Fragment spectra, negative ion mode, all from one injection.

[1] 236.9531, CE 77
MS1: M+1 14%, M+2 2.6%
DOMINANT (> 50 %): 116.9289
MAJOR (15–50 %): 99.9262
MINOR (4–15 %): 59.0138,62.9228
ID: Likely inorganic or metal-containing ion. A better scan would help confirm this. Retention time: 14.9 min.

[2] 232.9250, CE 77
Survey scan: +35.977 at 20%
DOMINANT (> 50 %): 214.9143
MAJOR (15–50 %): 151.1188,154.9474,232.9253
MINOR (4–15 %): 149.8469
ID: Likely inorganic or metal-containing ion. Retention time: 14.9 min.

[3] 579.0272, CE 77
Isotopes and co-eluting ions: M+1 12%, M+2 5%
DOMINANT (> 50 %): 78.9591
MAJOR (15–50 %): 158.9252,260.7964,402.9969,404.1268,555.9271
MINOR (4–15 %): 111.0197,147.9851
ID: Tentatively Uridine 5'-diphosphoglucuronic acid, O=C(O)C1OC(OP(=O)(O)OP(=O)(O)OCC2OC(n3ccc(=O)[nH]c3=O)C(O)C2O)C(O)C(O)C1O or a related isomer (C15H22N2O18P2, [M-H]-). Retention time: 14.9 min.
Ranked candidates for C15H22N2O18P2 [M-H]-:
0.51 Uridine 5'-diphosphoglucuronic acid, O=C(O)C1OC(OP(=O)(O)OP(=O)(O)OCC2OC(n3ccc(=O)[nH]c3=O)C(O)C2O)C(O)C(O)C1O
0.11 O=CC(O)C(O)C(O)C(O)C(=O)OP(=O)(OCC1OC(n2ccc(=O)[nH]c2=O)C(O)C1O)OP(=O)(O)O
0.08 O=C(OC1C(COP(=O)(O)OP(=O)(O)O)OC(n2ccc(=O)[nH]c2=O)C1O)C(=O)C(O)C(O)C(O)CO
0.04 O=C(OP(=O)(OCC1OC(n2ccc(=O)[nH]c2=O)C(O)C1O)OP(=O)(O)O)C1OC(O)C(O)C(O)C1O
0.04 O=CC(OP(=O)(OCC1OC(n2ccc(=O)[nH]c2=O)C(O)C1O)OP(=O)(O)O)C(O)C(O)C(O)C(=O)O
0.22 none of these

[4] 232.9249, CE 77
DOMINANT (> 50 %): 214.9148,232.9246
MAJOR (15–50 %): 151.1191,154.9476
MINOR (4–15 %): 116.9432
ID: Likely inorganic or metal-containing ion. The spectrum may be mixed. Retention time: 14.9 min.

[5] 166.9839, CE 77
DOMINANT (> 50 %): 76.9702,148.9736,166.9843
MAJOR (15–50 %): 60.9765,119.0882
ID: Likely inorganic or metal-containing ion. Retention time: 14.9 min.

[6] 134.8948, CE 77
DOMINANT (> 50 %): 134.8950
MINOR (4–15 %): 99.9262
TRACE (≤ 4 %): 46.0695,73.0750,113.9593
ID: Likely inorganic or metal-containing ion. A better scan would help confirm this. Retention time: 14.9 min.

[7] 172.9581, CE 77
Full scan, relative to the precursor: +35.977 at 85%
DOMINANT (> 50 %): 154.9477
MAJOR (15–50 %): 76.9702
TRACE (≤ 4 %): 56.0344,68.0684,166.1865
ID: Likely inorganic or metal-containing ion. Retention time: 14.9 min.

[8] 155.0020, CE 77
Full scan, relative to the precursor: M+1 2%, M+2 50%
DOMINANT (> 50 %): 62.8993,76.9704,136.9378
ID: Tentative composition C3H7O5S-. Retention time: 14.9 min.

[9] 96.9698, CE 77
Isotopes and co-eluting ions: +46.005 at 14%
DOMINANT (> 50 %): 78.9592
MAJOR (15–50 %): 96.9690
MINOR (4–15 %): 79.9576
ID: Losses from the precursor: H2O to 78.9592. Tentative composition CH2ClO3-. A better scan would help confirm this. Retention time: 14.9 min.
Ranked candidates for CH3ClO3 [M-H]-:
0.21 chloromethanetriol, OC(O)(O)Cl
0.79 none of these

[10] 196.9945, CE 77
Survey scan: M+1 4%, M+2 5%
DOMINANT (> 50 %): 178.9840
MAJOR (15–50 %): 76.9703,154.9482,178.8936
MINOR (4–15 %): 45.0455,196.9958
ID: Likely inorganic or metal-containing ion. Retention time: 14.9 min.

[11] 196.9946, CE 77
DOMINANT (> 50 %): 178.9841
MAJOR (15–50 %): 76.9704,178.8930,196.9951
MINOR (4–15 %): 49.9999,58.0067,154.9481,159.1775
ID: Likely inorganic or metal-containing ion. Retention time: 14.9 min.

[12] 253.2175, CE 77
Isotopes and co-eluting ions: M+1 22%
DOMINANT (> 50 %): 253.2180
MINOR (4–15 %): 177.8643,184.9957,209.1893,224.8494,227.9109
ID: C16H29O2-; most likely C16H30O2 as [M-H]-. No structure assigned. Retention time: 14.9 min.

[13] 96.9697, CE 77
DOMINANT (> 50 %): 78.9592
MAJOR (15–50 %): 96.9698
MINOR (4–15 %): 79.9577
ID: Losses from the precursor: H2O to 78.9592. Tentative composition CH2ClO3-. A better scan would help confirm this. Retention time: 14.9 min.
Ranked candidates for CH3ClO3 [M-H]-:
0.30 chloromethanetriol, OC(O)(O)Cl
0.70 none of these

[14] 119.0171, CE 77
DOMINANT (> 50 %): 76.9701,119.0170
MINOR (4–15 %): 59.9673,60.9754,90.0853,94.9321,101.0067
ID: Losses from the precursor: H2O to 101.0067, C3H6 to 76.9701. Tentative composition C4H7O2S-. Retention time: 14.8 min.

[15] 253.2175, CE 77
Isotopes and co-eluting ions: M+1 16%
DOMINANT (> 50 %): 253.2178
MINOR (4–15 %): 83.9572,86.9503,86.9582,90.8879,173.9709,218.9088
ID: Tentative composition C16H29O2-. Retention time: 15.0 min.

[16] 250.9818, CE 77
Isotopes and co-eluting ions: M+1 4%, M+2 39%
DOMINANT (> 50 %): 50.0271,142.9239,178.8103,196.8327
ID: Likely inorganic or metal-containing ion. Retention time: 14.9 min.

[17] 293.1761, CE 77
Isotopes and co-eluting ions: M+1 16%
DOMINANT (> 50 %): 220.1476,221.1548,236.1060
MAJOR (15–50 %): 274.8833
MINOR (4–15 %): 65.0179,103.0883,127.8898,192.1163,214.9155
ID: Ranked ion formulas (unconfirmed): C17H25O4- (65% of fragment height). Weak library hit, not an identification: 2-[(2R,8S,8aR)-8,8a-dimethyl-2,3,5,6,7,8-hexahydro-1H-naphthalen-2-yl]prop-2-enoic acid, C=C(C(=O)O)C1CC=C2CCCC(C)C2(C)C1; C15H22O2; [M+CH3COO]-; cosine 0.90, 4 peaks. Retention time: 14.9 min.

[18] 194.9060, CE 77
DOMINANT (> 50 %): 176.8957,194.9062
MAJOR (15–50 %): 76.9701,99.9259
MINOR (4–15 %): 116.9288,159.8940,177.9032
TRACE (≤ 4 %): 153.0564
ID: Likely inorganic or metal-containing ion. Retention time: 14.9 min.

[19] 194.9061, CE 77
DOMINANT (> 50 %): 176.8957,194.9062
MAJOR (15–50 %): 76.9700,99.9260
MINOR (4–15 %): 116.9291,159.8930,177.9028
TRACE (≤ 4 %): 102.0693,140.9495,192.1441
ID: Likely inorganic or metal-containing ion. Retention time: 14.9 min.

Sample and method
Sample origin: Escherichia coli
Mass spectrometer: Thermo Orbitrap Exploris 240
Strain: clinical isolate
Dose: 4x MIC
Time: 0 h
Material: bacterial cell pellet
Data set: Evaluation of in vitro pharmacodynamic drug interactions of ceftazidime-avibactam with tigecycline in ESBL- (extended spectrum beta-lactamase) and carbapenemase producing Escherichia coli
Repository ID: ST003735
